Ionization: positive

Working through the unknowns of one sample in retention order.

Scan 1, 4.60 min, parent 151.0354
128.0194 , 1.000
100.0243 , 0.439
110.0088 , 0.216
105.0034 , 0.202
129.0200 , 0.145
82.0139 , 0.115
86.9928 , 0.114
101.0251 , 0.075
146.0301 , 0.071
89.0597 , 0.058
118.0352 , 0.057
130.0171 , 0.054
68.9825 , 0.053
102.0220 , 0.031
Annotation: Probably not a sample metabolite as such: magnesium adduct ion, MgC5H7N2O2+. Confidence 0.79.

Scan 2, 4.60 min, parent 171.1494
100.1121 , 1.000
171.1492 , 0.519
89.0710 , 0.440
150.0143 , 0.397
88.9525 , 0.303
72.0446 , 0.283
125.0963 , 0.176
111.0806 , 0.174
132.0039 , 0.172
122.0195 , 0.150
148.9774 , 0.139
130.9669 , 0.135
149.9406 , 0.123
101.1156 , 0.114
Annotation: C9H19N2O+; most likely C9H18N2O as [M+H]+. No structure assigned. Confidence 0.82.
Peak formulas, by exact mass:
m/z 171.1492 C9H19N2O+ precursor
m/z 125.0963 C8H13O+ loss of CH6N2
m/z 111.0806 C7H11O+ loss of C2H8N2
m/z 100.1121 C6H14N+ loss of C3H5NO
m/z 89.0710 C3H9N2O+ loss of C6H10
m/z 72.0446 C3H6NO+ loss of C6H13N

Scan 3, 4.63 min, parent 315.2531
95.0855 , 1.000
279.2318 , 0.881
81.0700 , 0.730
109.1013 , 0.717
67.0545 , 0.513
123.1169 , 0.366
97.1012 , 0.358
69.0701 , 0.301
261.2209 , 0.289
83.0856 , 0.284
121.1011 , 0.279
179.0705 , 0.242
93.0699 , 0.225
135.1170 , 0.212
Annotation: C18H35O4+; most likely C18H34O4 as [M+H]+. No structure assigned. Class: Fatty Acyls. Confidence 0.89.
Peak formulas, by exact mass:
m/z 279.2318 C18H31O2+ loss of 2 H2O
m/z 261.2209 C18H29O+ loss of 3 H2O
m/z 135.1170 C10H15+
m/z 123.1169 C9H15+
m/z 121.1011 C9H13+
m/z 109.1013 C8H13+
m/z 97.1012 C7H13+
m/z 95.0855 C7H11+
m/z 93.0699 C7H9+
m/z 83.0856 C6H11+
m/z 81.0700 C6H9+
m/z 69.0701 C5H9+
m/z 67.0545 C5H7+

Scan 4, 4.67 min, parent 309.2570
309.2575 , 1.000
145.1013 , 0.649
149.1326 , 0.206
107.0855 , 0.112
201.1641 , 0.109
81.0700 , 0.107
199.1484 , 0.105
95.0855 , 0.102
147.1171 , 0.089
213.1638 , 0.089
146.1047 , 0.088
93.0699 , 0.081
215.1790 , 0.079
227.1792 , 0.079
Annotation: Ion formula probably C23H33+. Confidence 0.58.
Peak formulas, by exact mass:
m/z 309.2575 C23H33+ precursor
m/z 227.1792 C17H23+ loss of C6H10
m/z 215.1790 C16H23+ loss of C7H10
m/z 213.1638 C16H21+ loss of C7H12
m/z 201.1641 C15H21+
m/z 199.1484 C15H19+
m/z 149.1326 C11H17+
m/z 147.1171 C11H15+
m/z 145.1013 C11H13+
m/z 107.0855 C8H11+
m/z 95.0855 C7H11+
m/z 93.0699 C7H9+
m/z 81.0700 C6H9+

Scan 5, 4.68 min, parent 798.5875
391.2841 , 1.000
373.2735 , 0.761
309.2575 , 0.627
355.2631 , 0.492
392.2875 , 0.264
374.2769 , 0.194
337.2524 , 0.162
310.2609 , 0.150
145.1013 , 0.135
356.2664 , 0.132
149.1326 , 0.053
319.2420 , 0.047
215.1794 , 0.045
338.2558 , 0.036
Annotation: Likely 12-Ketolithocholic acid, CC(CCC(=O)O)C1CCC2C3CCC4CC(O)CCC4(C)C3CC(=O)C12C or a close isomer (C24H38O4, [2M+NH4]+). Class: Steroids and steroid derivatives. Another ion of the same compound would help confirm this. Confidence 0.75.
Peak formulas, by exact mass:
m/z 391.2841 C24H39O4+
m/z 373.2735 C24H37O3+
m/z 355.2631 C24H35O2+
m/z 337.2524 C24H33O+
m/z 319.2420 C24H31+
m/z 309.2575 C23H33+
m/z 215.1794 C16H23+
m/z 149.1326 C11H17+
m/z 145.1013 C11H13+

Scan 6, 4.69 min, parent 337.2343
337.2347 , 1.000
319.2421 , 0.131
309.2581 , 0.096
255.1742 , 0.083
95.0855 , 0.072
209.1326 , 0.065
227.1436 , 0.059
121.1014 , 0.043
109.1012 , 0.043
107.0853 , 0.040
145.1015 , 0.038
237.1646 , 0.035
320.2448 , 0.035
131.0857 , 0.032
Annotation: Ion formula probably C18H34NaO4+. A better scan would help confirm this.

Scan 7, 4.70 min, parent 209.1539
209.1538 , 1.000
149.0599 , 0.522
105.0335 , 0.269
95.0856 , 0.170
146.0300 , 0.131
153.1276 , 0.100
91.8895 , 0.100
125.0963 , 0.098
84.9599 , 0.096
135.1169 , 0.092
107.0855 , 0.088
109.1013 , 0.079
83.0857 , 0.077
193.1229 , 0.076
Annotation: Low-mass fragments fit 153.1276 C10H17O+, 135.1169 C10H15+, 125.0963 C8H13O+, 109.1013 C8H13+, 107.0855 C8H11+, 95.0856 C7H11+, 83.0857 C6H11+. Formula: undetermined. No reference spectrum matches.

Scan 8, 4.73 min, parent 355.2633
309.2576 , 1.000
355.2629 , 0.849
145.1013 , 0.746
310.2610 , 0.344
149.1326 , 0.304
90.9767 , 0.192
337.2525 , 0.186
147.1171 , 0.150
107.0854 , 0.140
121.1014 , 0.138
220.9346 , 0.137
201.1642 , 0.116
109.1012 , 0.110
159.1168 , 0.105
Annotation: Tentatively 12-Ketolithocholic acid, CC(CCC(=O)O)C1CCC2C3CCC4CC(O)CCC4(C)C3CC(=O)C12C (C24H38O4, [M+H-2H2O]+). Class: Steroids and steroid derivatives. Confidence 0.70.
Peak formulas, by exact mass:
m/z 355.2629 C24H35O2+ precursor
m/z 337.2525 C24H33O+ loss of H2O
m/z 309.2576 C23H33+ loss of CH2O2
m/z 201.1642 C15H21+
m/z 159.1168 C12H15+
m/z 149.1326 C11H17+
m/z 147.1171 C11H15+
m/z 145.1013 C11H13+
m/z 121.1014 C9H13+
m/z 109.1012 C8H13+
m/z 107.0854 C8H11+
Possible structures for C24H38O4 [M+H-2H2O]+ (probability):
12-Ketolithocholic acid, CC(CCC(=O)O)C1CCC2C3CCC4CC(O)CCC4(C)C3CC(=O)C12C: 0.70
not listed: 0.30

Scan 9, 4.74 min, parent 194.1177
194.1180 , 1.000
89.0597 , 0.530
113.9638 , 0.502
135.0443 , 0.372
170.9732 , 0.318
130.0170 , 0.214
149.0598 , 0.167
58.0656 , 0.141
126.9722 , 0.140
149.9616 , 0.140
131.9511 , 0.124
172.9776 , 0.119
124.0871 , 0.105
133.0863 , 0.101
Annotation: Ion formula probably C11H16NO2+. A better scan would help confirm this.

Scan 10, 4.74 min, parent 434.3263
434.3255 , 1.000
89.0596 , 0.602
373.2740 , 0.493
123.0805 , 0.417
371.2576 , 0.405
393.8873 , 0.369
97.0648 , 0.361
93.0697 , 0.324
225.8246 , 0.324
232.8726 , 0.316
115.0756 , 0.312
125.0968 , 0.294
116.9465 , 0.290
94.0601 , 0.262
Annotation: Ion formula probably C26H44NO4+. Confidence 0.75.
Peak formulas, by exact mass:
m/z 434.3255 C26H44NO4+ precursor
m/z 373.2740 C24H37O3+ loss of C2H7NO
m/z 371.2576 C24H35O3+ loss of C2H9NO
m/z 125.0968 C8H13O+
m/z 123.0805 C8H11O+
m/z 115.0756 C6H11O2+
m/z 97.0648 C6H9O+
m/z 93.0697 C7H9+
Possible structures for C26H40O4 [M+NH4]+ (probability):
CCC1C2=CC(=O)CCC2(C)C2CCC3(C)C(C(C)COC(C)=O)CCC3C2C1O: 0.10
CCCCCCC(=O)OC1CCC2C3CC(O)C4=CC(=O)CCC4(C)C3CCC12C: 0.05
CCCCOC(=O)OC1CCC2C3C(CC)CC4=CC(=O)CCC4(C)C3CCC12C: 0.04
not listed: 0.81

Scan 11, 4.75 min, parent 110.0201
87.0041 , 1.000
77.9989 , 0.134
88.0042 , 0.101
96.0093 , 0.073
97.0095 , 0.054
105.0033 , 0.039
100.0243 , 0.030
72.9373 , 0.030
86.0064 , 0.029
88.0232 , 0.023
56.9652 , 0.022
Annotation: Probably not a sample metabolite as such: magnesium adduct ion, MgC2H4N3O+. A better scan would help confirm this. Confidence 0.89.

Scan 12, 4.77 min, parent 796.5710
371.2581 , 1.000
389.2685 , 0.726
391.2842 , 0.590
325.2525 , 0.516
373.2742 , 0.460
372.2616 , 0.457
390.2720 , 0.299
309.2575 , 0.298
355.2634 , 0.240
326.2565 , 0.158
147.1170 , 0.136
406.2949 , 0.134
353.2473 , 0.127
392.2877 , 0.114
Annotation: Ion formula probably C48H78NO8+. Confidence 0.61.
Peak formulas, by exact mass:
m/z 406.2949 C24H40NO4+
m/z 391.2842 C24H39O4+
m/z 389.2685 C24H37O4+
m/z 373.2742 C24H37O3+
m/z 371.2581 C24H35O3+
m/z 355.2634 C24H35O2+
m/z 353.2473 C24H33O2+
m/z 325.2525 C23H33O+
m/z 309.2575 C23H33+
m/z 147.1170 C11H15+
Possible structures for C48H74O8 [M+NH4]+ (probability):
CC(CCC(=O)O)C1CCC2C3CCC4CC(OC(=O)CCC(C)C5CCC6C7C(O)CC8CC(O)CCC8(C)C7CC(=O)C56C)CCC4(C)C3CC(=O)C12C (in silico): 0.13
not listed: 0.87

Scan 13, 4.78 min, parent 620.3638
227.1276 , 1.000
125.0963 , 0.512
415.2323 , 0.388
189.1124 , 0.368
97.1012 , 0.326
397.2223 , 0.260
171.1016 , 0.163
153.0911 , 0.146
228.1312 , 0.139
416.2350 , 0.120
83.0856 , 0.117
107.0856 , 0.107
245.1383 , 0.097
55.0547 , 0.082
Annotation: Ion formula probably C30H54NO12+.
Peak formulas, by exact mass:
m/z 415.2323 C21H35O8+
m/z 397.2223 C21H33O7+
m/z 245.1383 C12H21O5+
m/z 227.1276 C12H19O4+
m/z 189.1124 C9H17O4+
m/z 171.1016 C9H15O3+
m/z 153.0911 C9H13O2+
m/z 125.0963 C8H13O+
m/z 107.0856 C8H11+
m/z 97.1012 C7H13+
m/z 83.0856 C6H11+
m/z 55.0547 C4H7+

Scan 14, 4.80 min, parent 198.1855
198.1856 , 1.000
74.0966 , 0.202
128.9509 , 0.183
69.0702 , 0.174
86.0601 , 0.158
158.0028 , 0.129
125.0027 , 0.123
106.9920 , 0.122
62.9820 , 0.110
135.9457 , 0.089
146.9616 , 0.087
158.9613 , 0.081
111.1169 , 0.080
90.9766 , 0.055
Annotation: Composition C12H24NO+; not identified further. A better scan would help confirm this.

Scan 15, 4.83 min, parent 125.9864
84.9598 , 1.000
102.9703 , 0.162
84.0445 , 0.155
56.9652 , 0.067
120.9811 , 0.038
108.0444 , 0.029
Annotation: Probably not a sample metabolite as such: calcium adduct ion, CaC3H4NO2+. Confidence 0.65.
